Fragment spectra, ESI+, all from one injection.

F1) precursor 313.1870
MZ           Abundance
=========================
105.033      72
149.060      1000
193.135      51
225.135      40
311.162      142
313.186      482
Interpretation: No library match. Tentative formulas, best first: C14H25N4O4+ 0.22. It comes off at 2.1 min.

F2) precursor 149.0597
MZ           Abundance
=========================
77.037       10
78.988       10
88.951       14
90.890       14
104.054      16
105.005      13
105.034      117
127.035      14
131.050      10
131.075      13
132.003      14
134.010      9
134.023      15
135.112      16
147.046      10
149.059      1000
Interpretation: Ion C9H9O2+, likely [M+H]+ of C9H8O2; structure open. It comes off at 0.5 min.

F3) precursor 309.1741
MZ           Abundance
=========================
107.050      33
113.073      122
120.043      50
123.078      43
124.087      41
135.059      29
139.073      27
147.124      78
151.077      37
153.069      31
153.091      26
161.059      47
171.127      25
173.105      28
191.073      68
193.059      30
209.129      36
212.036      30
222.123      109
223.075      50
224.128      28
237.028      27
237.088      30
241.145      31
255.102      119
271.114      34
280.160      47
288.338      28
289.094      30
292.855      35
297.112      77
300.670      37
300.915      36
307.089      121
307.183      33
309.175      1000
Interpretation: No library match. Formula: undetermined. Small ions: 147.124 C5H15N4O+. It comes off at 2.2 min.

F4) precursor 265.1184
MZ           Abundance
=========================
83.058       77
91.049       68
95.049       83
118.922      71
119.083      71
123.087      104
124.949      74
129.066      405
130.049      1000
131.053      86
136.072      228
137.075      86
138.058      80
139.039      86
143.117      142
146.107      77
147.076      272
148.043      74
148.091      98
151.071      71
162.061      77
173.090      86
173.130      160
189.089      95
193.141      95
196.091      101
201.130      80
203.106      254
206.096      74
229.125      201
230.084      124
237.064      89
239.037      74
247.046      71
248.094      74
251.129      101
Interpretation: [M+H]+ of C13H16N2O4; best candidate, uncertain: Phenylacetylglutamine, NC(=O)CCC(NC(=O)Cc1ccccc1)C(=O)O. Likely class: Carboxylic acids and derivatives. It comes off at 1.7 min.
Peak formulas, by exact mass: 95.049 C6H7O+; 129.066 C5H9N2O2+; 130.049 C5H8NO3+; 139.039 C7H7O3+; 147.076 C5H11N2O3+; 151.071 C4H11N2O4+
Chance of each structure for C13H16N2O4 [M+H]+: 58% Phenylacetylglutamine, NC(=O)CCC(NC(=O)Cc1ccccc1)C(=O)O; 42% not listed

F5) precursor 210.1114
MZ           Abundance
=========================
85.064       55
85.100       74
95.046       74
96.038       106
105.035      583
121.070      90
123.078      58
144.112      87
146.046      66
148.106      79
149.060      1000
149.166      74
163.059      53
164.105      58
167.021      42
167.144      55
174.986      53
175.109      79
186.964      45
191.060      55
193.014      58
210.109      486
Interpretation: Ion formula C11H16NO3+; adduct and structure open. Likely class: Benzene and substituted derivatives. A better scan would help confirm this. It comes off at 1.5 min.
Peak formulas, by exact mass: 85.064 C5H9O+; 85.100 C6H13+; 149.060 C9H9O2+ loss of C2H7NO

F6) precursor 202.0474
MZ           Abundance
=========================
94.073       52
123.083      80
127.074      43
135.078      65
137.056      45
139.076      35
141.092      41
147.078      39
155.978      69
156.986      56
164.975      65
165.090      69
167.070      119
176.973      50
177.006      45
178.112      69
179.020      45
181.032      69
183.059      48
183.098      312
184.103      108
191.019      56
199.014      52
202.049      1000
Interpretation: Tentative composition C9H9NNaO3+. Another ion of the same compound would help confirm this. It comes off at 1.5 min.

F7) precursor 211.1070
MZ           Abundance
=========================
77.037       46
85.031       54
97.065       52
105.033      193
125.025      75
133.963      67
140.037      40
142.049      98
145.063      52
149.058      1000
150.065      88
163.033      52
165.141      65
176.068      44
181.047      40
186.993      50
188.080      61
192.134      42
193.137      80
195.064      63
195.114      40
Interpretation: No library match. Formula: undetermined. Small ions: 142.049 C6H8NO3+, 97.065 C6H9O+. It comes off at 1.8 min.

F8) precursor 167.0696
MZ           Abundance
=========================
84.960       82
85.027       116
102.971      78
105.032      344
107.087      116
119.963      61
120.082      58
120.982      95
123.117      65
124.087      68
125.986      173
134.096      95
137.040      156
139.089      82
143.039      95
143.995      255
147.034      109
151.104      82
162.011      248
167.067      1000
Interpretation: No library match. Formula: undetermined. It comes off at 0.7 min.

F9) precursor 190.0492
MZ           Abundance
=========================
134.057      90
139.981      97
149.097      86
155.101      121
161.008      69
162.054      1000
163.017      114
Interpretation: [M+H]+ of C10H7NO3; best candidate, uncertain: Kynurenic acid, O=C(O)c1cc(=O)c2ccccc2[nH]1. It comes off at 1.6 min.
Peak formulas, by exact mass: 162.054 C9H8NO2+ loss of CO
Chance of each structure for C10H7NO3 [M+H]+: 52% Kynurenic acid, O=C(O)c1cc(=O)c2ccccc2[nH]1; 48% not listed

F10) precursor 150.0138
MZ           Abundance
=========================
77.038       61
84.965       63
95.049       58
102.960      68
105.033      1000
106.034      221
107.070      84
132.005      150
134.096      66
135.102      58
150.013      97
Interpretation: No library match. Formula: undetermined. Small ions: 77.038 C6H5+. It comes off at 0.9 min.

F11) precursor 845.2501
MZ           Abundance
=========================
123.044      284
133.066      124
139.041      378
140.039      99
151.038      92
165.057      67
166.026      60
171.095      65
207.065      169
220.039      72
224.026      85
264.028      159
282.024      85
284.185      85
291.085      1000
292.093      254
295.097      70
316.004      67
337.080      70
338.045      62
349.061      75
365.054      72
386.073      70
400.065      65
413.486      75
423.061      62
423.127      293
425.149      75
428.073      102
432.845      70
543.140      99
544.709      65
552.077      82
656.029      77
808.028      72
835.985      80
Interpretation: Tentative composition C40H45O20+. It comes off at 1.6 min.
Peak formulas, by exact mass: 123.044 C7H7O2+; 151.038 C8H7O3+; 207.065 C11H11O4+; 291.085 C15H15O6+; 292.093 C15H16O6+•; 295.097 C18H15O4+; 349.061 C9H17O14+; 365.054 C9H17O15+; 423.061 C11H19O17+; 423.127 C20H23O10+; 425.149 C13H29O15+; 428.073 C21H16O10+•; 543.140 C16H31O20+

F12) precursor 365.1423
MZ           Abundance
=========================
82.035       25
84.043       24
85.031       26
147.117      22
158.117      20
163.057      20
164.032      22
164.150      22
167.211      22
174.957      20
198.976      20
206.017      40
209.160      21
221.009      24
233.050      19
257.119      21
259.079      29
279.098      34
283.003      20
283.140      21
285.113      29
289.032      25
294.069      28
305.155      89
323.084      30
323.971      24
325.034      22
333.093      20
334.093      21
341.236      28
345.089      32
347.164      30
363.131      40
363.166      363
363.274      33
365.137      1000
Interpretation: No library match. Formula: undetermined. Small ions: 147.117 C11H15+, 84.043 C4H6NO+. It comes off at 2.1 min.

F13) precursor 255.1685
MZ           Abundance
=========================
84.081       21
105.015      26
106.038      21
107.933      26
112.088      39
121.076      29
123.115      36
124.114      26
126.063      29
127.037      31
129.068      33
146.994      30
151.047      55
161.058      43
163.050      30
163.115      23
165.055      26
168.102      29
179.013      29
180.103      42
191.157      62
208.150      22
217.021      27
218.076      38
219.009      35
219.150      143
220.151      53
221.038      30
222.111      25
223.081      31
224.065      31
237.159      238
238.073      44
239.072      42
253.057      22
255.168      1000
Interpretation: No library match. Formula: undetermined. Mass differences fit H2O to 237.159. Small ions: 121.076 C7H9N2+, 84.081 C5H10N+. It comes off at 2.0 min.

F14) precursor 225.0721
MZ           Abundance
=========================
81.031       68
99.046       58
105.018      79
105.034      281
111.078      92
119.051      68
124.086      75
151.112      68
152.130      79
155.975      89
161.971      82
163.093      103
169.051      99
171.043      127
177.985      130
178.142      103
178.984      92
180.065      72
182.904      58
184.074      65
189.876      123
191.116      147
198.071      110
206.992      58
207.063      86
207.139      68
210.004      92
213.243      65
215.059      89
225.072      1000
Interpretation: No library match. Formula: undetermined. Small ions: 105.018 C3H5O4+. It comes off at 1.7 min.

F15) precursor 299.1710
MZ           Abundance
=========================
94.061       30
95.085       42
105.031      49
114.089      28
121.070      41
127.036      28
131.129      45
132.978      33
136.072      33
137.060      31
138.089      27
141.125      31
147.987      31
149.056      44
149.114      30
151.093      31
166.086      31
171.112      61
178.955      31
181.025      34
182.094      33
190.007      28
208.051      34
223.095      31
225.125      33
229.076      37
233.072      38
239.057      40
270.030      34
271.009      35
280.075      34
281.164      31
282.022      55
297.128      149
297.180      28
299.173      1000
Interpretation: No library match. Formula: undetermined. Small ions: 131.129 C5H15N4+, 95.085 C7H11+. It comes off at 1.7 min.

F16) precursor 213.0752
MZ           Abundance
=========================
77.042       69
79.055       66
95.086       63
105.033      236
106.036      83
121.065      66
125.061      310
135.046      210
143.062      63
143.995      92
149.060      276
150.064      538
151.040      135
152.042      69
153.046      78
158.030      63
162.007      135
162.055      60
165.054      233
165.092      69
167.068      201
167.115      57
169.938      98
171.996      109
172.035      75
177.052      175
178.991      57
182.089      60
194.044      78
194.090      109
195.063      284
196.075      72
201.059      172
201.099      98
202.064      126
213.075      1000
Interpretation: Tentative composition C10H13O5+. It comes off at 0.9 min.

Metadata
Organism: Homo sapiens
Acquired on: maXis
Study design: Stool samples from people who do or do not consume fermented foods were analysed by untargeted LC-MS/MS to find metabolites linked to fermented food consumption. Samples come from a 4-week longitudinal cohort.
Material: feces
Data set: Danone fermentation study
Keywords: fecal, fermentation, fermented foods
